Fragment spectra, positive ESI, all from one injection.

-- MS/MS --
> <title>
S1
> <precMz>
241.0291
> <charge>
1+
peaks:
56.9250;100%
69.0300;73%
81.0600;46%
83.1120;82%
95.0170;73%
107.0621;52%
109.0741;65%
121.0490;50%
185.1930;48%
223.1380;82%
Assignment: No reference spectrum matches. No formula scored well. Eluted at 11.5 min.

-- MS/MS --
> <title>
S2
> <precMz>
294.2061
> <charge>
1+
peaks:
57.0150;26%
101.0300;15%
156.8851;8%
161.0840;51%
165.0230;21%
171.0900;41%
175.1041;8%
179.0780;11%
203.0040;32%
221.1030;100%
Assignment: Tentative composition C17H28NO3+. Eluted at 11.5 min.

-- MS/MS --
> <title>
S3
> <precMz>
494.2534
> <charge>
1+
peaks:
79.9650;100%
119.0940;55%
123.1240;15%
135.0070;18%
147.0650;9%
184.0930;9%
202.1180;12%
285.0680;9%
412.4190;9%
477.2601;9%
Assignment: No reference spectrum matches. No formula scored well. Eluted at 11.5 min.

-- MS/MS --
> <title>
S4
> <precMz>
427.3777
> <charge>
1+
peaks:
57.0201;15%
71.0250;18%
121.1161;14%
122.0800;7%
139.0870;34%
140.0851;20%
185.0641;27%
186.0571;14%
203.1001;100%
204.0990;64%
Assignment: Composition C26H51O4+; not identified further. This scan alone may not settle the call. Much of the strong signal is not assigned to this ion. Eluted at 11.5 min.

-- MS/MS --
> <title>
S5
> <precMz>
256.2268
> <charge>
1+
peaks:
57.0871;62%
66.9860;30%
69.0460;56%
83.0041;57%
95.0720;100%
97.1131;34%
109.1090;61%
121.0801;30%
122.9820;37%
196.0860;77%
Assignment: Tentative composition C15H30NO2+. Much of the strong signal is not assigned to this ion. Eluted at 11.5 min.

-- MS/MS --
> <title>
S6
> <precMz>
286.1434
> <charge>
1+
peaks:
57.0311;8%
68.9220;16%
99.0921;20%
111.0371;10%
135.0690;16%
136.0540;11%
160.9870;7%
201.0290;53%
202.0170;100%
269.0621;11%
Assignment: Tentative composition C17H20NO3+. This scan alone may not settle the call. Much of the strong signal is not assigned to this ion. Eluted at 11.5 min.

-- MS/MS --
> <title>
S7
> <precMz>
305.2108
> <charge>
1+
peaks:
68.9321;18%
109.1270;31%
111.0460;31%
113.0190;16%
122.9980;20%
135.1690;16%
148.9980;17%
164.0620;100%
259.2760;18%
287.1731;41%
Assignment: Tentative composition C19H29O3+. This scan alone may not settle the call. Much of the strong signal is not assigned to this ion. Eluted at 11.5 min.

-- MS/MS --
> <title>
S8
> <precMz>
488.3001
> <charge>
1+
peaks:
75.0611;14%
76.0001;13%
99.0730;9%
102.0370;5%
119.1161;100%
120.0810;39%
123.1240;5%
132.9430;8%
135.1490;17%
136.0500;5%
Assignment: Tentative composition C28H42NO6+. This scan alone may not settle the call. Much of the strong signal is not assigned to this ion. Eluted at 11.5 min.

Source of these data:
Organism: Homo sapiens
Acquired on: Orbitrap Eclipse
Preparation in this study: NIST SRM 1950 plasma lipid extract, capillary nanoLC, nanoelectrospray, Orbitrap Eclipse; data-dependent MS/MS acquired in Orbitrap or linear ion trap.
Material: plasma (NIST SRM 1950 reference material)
Method: MS/MS in quadrupole linear ion trap
Data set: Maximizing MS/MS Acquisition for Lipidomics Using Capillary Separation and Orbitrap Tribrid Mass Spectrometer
